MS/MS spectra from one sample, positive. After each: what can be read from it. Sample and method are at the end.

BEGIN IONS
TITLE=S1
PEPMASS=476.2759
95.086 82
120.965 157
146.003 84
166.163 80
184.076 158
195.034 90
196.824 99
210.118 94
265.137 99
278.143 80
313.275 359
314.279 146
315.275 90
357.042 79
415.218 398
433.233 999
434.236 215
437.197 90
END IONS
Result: Probably LPE 16:0, C21H44NO7P, as [M+Na]+. (p = 0.75). RT = 6.7 min.
Peak assignments: 433.233 C19H39NaO7P+ (loss of C2H5N); 415.218 C19H37NaO6P+ (loss of C2H7NO); 313.275 C19H37O3+; 95.086 C7H11+

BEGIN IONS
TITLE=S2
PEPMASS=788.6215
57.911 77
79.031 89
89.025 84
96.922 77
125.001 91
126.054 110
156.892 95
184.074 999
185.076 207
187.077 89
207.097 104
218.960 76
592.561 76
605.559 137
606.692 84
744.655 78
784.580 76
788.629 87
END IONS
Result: Likely formula C44H86NO8P ([M+H]+, ion C44H87NO8P+). A better scan would help confirm this. (p = 0.75). RT = 6.9 min.
Peak assignments: 126.054 C6H8NO2+; 125.001 C2H6O4P+

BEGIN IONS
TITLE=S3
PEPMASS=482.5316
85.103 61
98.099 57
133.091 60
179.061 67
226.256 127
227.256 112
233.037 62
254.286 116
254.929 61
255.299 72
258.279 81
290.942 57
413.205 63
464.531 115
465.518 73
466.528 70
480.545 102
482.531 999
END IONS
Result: Ion formula C32H68NO+; adduct and structure open. A better scan would help confirm this. RT = 10.9 min

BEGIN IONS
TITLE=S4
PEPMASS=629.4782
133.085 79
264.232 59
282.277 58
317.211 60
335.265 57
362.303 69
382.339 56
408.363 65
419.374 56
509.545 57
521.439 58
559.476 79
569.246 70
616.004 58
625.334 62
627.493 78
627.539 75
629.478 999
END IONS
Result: Ion formula probably C37H66NaO6+. Another ion of the same compound would help confirm this. RT = 11.2 min

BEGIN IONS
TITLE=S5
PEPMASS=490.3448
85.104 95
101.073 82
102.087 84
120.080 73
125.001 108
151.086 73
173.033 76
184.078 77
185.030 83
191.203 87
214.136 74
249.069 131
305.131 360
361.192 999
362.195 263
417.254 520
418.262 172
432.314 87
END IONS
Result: Ion formula probably C31H44N3O2+. A better scan would help confirm this. (p = 0.84). RT = 9.8 min.
Peak assignments: 417.254 C27H33N2O2+ (loss of C4H11N); 361.192 C23H25N2O2+; 173.033 C9H5N2O2+; 151.086 C8H11N2O+; 120.080 C8H10N+

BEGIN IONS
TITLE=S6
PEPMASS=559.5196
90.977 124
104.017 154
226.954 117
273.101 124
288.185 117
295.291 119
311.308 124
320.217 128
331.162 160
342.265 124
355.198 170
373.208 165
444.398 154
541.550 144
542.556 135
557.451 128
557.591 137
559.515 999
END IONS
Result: Ion formula probably C34H68N2NaO2+. Another ion of the same compound would help confirm this. Some main peaks are unassigned, so the spectrum may be mixed. RT = 11.2 min

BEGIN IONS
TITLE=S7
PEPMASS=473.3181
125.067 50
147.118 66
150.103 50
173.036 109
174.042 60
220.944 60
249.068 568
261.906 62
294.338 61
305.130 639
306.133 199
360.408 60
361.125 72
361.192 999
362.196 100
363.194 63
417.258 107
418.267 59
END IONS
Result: Likely formula C29H45O3P ([M+H]+, ion C29H46O3P+). (p = 0.89). RT = 9.8 min.
Peak assignments: 361.192 C21H30O3P+; 305.130 C17H22O3P+; 173.036 C7H10O3P+
Possible structures for C29H45O3P [M+H]+ (probability): 0.25 CC(C)(C)c1ccc(OP(C)(=O)Oc2ccc(C(C)(C)C)cc2C(C)(C)C)c(C(C)(C)C)c1; 0.14 bis(2,4-ditert-butylphenyl) methyl phosphite, COP(Oc1ccc(C(C)(C)C)cc1C(C)(C)C)Oc1ccc(C(C)(C)C)cc1C(C)(C)C; 0.11 Cc1cc(C(C)(C)C)c(OP(O)Oc2ccc(C(C)(C)C)cc2C(C)(C)C)c(C(C)(C)C)c1; 0.50 other

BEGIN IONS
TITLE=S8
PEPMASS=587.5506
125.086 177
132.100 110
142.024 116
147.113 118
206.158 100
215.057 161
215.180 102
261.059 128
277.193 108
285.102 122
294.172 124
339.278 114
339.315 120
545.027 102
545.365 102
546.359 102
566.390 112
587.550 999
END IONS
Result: Ion formula probably C36H72N2NaO2+. Another ion of the same compound would help confirm this. RT = 10.5 min

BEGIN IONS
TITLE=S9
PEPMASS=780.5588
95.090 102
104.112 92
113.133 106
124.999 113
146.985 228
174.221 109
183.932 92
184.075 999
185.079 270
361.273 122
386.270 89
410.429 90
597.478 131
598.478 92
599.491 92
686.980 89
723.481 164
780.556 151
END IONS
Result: A weak lead: PC 36:5, C44H78NO8P, [M+H]+. A better scan would help confirm this. (p = 0.63). RT = 8.8 min.
Peak assignments: 780.556 C44H79NO8P+ precursor; 386.270 C24H36NO3+; 361.273 C23H37O3+; 146.985 C4H4O4P+; 124.999 C2H6O4P+; 113.133 C8H17+

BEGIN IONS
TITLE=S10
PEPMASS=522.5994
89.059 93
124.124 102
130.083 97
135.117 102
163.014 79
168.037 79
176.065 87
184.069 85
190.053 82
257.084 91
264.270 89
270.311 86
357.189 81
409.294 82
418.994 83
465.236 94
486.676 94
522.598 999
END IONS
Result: Ion formula probably C36H76N+. A better scan would help confirm this. RT = 8.2 min

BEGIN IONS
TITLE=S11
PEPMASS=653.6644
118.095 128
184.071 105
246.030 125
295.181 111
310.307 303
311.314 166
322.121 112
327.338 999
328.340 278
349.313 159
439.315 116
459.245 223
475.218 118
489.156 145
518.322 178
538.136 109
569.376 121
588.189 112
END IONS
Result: Ion formula probably C40H85N4O2+. A better scan would help confirm this. RT = 6.8 min

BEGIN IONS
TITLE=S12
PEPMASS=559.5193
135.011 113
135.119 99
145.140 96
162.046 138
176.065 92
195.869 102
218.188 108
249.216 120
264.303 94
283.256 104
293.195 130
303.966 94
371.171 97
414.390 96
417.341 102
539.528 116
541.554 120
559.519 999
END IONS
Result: Ion formula probably C34H68N2NaO2+. Another ion of the same compound would help confirm this. RT = 11.2 min

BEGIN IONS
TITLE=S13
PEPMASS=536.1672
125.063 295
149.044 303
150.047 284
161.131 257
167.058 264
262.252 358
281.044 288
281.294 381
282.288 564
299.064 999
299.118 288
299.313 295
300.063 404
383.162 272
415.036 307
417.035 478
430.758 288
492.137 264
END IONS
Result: Reads as siloxane background ion. A better scan would help confirm this. (p = 0.93). RT = 11.5 min

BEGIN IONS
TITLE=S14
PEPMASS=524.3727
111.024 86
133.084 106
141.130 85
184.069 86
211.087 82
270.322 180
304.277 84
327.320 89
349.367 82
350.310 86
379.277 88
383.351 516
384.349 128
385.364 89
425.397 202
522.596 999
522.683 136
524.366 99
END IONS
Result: Ion formula probably C26H55NO7P+. A better scan would help confirm this. Some main peaks are unassigned, so the spectrum may be mixed. RT = 8.5 min

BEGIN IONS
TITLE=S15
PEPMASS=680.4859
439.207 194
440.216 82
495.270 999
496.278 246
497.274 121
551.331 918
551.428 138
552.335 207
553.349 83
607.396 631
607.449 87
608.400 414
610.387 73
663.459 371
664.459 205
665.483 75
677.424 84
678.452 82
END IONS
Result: Ion formula probably C42H67NO4P+. A better scan would help confirm this. RT = 12.9 min

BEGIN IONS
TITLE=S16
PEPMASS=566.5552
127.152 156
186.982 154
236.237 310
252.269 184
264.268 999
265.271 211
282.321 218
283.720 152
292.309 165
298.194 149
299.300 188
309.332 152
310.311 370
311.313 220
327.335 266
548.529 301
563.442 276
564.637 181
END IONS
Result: Ion formula C36H72NO3+; adduct and structure open. A better scan would help confirm this. Some main peaks are unassigned, so the spectrum may be mixed. RT = 11.4 min

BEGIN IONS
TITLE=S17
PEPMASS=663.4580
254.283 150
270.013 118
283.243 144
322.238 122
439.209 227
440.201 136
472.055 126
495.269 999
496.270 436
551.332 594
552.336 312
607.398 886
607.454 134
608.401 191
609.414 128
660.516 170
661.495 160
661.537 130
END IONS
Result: Ion formula C42H64O4P+; adduct and structure open. A better scan would help confirm this. Some main peaks are unassigned, so the spectrum may be mixed. RT = 12.9 min

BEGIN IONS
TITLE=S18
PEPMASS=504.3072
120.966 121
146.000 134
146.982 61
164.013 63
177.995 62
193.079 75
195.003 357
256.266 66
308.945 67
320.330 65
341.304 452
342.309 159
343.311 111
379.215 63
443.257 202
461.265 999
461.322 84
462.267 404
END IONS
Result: Probably LPE 18:0, C23H48NO7P, as [M+Na]+. (p = 0.75). RT = 7.3 min.
Peak assignments: 461.265 C21H43NaO7P+ (loss of C2H5N); 341.304 C21H41O3+; 146.982 C2H5NaO4P+; 146.000 C4H5NO3P+

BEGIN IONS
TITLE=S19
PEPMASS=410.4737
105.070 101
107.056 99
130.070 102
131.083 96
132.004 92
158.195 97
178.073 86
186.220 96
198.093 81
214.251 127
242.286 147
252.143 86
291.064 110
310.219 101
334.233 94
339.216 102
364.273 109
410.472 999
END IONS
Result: Ion formula probably C28H60N+. A better scan would help confirm this. RT = 11.2 min

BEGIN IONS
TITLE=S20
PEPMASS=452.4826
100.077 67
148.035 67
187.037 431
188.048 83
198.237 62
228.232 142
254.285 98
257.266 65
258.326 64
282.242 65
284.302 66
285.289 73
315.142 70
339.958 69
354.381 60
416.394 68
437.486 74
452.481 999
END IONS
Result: Ion formula probably C30H62NO+. A better scan would help confirm this. RT = 11.0 min

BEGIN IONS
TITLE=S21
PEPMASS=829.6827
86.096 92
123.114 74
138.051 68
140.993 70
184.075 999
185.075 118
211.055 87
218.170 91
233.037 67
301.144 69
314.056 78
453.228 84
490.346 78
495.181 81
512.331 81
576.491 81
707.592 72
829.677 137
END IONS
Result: Ion formula probably C47H94N2O7P+. A better scan would help confirm this. (p = 0.72). RT = 7.5 min.
Peak assignments: 829.677 C47H94N2O7P+ precursor; 86.096 C5H12N+

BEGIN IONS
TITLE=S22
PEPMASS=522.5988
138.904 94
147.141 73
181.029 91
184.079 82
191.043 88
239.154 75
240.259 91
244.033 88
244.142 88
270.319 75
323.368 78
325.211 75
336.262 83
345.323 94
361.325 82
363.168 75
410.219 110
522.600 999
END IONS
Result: Ion formula probably C36H76N+. A better scan would help confirm this. RT = 8.2 min

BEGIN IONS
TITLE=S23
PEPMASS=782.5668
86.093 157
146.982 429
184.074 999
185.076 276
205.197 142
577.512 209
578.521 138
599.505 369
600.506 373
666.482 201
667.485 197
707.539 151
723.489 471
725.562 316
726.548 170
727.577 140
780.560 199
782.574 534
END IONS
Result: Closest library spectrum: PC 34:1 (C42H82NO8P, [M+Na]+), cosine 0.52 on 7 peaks; too weak to name it. Formula: undetermined. Neutral losses: C3H9N to 723.489. RT = 10.2 min

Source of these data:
Species named by the depositors: Homo sapiens
MS platform: maXis
Preparation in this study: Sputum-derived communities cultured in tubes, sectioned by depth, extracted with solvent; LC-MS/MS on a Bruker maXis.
Material: sputum culture section
Study: 3D WinCF Tubes
Keywords: cystic fibrosis
MassIVE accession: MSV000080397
